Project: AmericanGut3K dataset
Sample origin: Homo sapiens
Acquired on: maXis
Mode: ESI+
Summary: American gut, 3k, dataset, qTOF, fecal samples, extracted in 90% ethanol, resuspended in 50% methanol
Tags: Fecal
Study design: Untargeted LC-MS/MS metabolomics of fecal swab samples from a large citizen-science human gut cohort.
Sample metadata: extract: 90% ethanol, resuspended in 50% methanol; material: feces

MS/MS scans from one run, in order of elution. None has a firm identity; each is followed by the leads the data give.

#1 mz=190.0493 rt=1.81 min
strong (>30%): 190.0486 [precursor] 162.0542 [C9H8NO2+]
medium (5-30%): 144.0434 [C9H6NO+]
weak (<5%): 172.0426 116.0485 [C8H6N+] 163.0565 169.0805 175.9810 145.0493 151.0323 167.0561 127.0741 127.0048 148.0358 167.0183 129.0985
Result: C10H8NO3+; most likely C10H7NO3 as [M+H]+. No structure assigned. A better scan would help confirm this. Confidence 0.92.
Chance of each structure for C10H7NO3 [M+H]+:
0.28 Kynurenic acid, O=C(O)c1cc(=O)c2ccccc2[nH]1
0.08 8-hydroxy-2-quinolinecarboxylic acid, O=C(O)c1ccc2cccc(O)c2n1
0.64 other

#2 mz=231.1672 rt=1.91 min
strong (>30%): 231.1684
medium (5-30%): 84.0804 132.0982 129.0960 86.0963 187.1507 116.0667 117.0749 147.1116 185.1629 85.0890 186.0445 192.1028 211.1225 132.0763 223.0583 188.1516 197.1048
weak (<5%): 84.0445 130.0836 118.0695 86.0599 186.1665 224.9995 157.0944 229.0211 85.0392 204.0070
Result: By mass alone: 147.1116 C6H15N2O2+.

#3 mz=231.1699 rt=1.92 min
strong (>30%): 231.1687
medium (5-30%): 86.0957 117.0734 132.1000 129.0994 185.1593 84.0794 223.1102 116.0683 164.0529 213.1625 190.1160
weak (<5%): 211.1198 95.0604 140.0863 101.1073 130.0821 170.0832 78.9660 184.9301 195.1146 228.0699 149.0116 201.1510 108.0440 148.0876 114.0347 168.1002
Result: C11H23N2O3+; most likely C11H22N2O3 as [M+H]+. No structure assigned.

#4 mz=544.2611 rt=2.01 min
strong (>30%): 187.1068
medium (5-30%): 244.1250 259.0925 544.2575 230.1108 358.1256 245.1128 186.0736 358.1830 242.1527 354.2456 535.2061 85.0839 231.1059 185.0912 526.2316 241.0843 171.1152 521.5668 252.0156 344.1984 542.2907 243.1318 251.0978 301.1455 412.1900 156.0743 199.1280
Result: By mass alone: 171.1152 C13H15+.

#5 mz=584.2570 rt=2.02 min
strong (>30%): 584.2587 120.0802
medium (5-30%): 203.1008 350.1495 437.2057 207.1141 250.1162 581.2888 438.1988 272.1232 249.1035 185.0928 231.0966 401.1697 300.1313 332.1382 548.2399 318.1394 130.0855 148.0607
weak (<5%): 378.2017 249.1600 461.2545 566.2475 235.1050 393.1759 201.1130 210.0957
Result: By mass alone: 148.0607 C6H6N5+, 130.0855 C6H12NO2+, 120.0802 C8H10N+. Commonly read as 120.0802 (phenylalanine immonium), though other structures fit.

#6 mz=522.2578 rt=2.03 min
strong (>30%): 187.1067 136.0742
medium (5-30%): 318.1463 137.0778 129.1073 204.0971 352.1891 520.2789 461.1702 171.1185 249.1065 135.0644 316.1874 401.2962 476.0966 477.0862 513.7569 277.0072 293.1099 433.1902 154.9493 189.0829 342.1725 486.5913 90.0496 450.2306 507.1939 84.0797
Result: By mass alone: 135.0644 C5H11O4+, 84.0797 C5H10N+.

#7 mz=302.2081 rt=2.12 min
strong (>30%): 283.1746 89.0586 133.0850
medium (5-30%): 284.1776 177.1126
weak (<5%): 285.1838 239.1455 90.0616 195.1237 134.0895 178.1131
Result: By mass alone: 133.0850 C6H13O3+, 89.0586 C4H9O2+. Commonly read as 133.0850 (polyethylene glycol unit), 89.0586 (polyethylene glycol unit), though other structures fit.

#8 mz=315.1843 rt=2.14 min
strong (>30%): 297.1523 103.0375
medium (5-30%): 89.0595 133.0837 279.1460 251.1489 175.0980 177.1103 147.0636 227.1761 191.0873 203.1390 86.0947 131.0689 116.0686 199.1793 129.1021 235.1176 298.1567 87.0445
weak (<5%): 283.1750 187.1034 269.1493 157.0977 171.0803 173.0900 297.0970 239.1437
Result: Reads as magnesium adduct ion (MgC15H31O3S+). Confidence 0.50.

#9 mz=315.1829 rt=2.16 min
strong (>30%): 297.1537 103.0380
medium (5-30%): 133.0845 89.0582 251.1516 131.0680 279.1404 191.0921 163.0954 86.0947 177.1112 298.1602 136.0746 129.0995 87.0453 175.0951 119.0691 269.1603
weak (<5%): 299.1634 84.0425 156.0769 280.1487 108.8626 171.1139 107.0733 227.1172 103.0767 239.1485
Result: Reads as magnesium adduct ion (MgC15H31O3S+). Confidence 0.50.

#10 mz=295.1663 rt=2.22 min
strong (>30%): 136.0742 [C8H10NO+] 86.0949 [C5H12N+]
medium (5-30%): 129.1017 [C6H13N2O+] 84.0781 120.0767 84.0442 [C4H6NO+] 295.1628 [precursor] 119.0456 278.1350 251.1640 173.1355 293.1024 91.0531 [C7H7+] 159.0661 250.1889 106.0502 260.1481 166.0664 174.1035 120.0051 258.1264 137.0800 207.1159 209.1111 240.1300 248.1583 133.0847 101.0732
Result: Likely H-Tyr-Leu-OH, CC(C)CC(NC(=O)C(N)Cc1ccc(O)cc1)C(=O)O or a close isomer (C15H22N2O4, [M+H]+). A better scan would help confirm this. Confidence 0.84.
Chance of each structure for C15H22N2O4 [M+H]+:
0.33 H-Tyr-Leu-OH, CC(C)CC(NC(=O)C(N)Cc1ccc(O)cc1)C(=O)O
0.08 H-Tyr-Ile-OH, CCC(C)C(NC(=O)C(N)Cc1ccc(O)cc1)C(=O)O
0.59 other

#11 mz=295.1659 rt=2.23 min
strong (>30%): 136.0744 [C8H10NO+]
medium (5-30%): 295.1667 86.0966 [C5H12N+] 137.0777 116.0714 129.1007 [C6H13N2O+] 173.1340 119.0465 171.1085 102.0535 [C4H8NO2+] 143.1139 159.1157 [C12H15+] 201.1220 [C9H17N2O3+] 285.1810 112.0853 214.1250 216.1149 286.1648 271.1437 242.0108 265.1415 138.1279
weak (<5%): 222.1289 133.0604 [C4H9N2O3+] 289.1730 256.1968 101.1086 103.0347
Result: C15H23N2O4+; most likely C15H22N2O4 as [M+H]+. No structure assigned. Likely class: Carboxylic acids and derivatives. Confidence 0.83.

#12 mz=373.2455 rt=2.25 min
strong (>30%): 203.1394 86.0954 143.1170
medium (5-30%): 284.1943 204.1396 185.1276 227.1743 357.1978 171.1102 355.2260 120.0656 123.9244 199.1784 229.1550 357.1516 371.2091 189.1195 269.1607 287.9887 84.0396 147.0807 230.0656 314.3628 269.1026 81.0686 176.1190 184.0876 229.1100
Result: By mass alone: 143.1170 C7H15N2O+, 86.0954 C5H12N+, 81.0686 C6H9+. Commonly read as 86.0954 (leucine or isoleucine immonium), though other structures fit.

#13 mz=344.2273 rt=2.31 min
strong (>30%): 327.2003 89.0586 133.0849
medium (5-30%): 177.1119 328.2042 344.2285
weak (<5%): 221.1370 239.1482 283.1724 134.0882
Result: The ion is C14H34NO8+.

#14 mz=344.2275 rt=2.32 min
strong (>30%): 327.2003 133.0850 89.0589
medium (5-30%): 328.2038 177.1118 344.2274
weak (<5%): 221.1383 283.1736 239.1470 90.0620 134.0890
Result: The ion is C14H34NO8+.

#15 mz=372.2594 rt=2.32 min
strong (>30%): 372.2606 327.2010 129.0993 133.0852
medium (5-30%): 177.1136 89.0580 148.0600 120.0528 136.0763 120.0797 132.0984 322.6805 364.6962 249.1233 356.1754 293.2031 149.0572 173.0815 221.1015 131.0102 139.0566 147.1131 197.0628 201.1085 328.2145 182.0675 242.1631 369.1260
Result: By mass alone: 133.0852 C6H13O3+, 120.0797 C8H10N+. Commonly read as 133.0852 (polyethylene glycol unit), 120.0797 (phenylalanine immonium), though other structures fit.

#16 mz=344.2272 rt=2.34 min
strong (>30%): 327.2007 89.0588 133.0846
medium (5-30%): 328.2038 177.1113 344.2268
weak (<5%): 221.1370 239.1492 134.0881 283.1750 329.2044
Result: The ion is C14H34NO8+. A better scan would help confirm this.

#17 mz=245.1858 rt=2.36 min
strong (>30%): 86.0953 [C5H12N+]
medium (5-30%): 245.1842 [precursor] 227.0847 84.0794 [C5H10N+] 129.1020 [C6H13N2O+] 141.1000
weak (<5%): 132.1006 102.0891 175.1158 130.1021 228.0886 122.0865 164.1101 87.0985 240.1254 185.1704 110.0102 147.1092 179.1141 197.1455 136.9059 227.1384 242.1855
Result: C12H25N2O3+; most likely C12H24N2O3 as [M+H]+. No structure assigned. Likely class: Carboxylic acids and derivatives. A better scan would help confirm this. Confidence 0.86.
Chance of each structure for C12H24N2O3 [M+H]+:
0.10 Leucylleucine, CC(C)CC(N)C(=O)NC(CC(C)C)C(=O)O
0.08 H-Leu-Ile-OH, CCC(C)C(NC(=O)C(N)CC(C)C)C(=O)O
0.03 H-Ile-Leu-OH, CCC(C)C(N)C(=O)NC(CC(C)C)C(=O)O
0.03 Isoleucylisoleucine, CCC(C)C(N)C(=O)NC(C(=O)O)C(C)CC
0.76 other

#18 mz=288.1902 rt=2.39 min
strong (>30%): 129.1017 [C6H13N2O+] 157.0970
medium (5-30%): 132.1016 [C6H14NO2+] 86.0940
weak (<5%): 116.0678 164.0869 288.1907 [precursor] 246.1618 271.1821 145.0970 126.0874 131.1217 219.1317 130.0866 177.1040 88.0378 201.1235 255.1542 260.1901 186.0724 84.0428 131.0876 159.0655 187.1474 251.1472 143.1078 155.1183 180.0810
Result: C13H26N3O4+; most likely C13H25N3O4 as [M+H]+. No structure assigned. A better scan would help confirm this. Confidence 0.88.

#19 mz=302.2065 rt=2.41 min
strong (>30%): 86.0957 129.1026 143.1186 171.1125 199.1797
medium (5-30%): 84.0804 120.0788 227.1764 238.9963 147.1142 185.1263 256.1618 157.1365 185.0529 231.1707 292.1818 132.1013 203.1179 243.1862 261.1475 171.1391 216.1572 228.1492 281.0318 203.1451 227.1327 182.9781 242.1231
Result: Ion formula probably C14H28N3O4+.
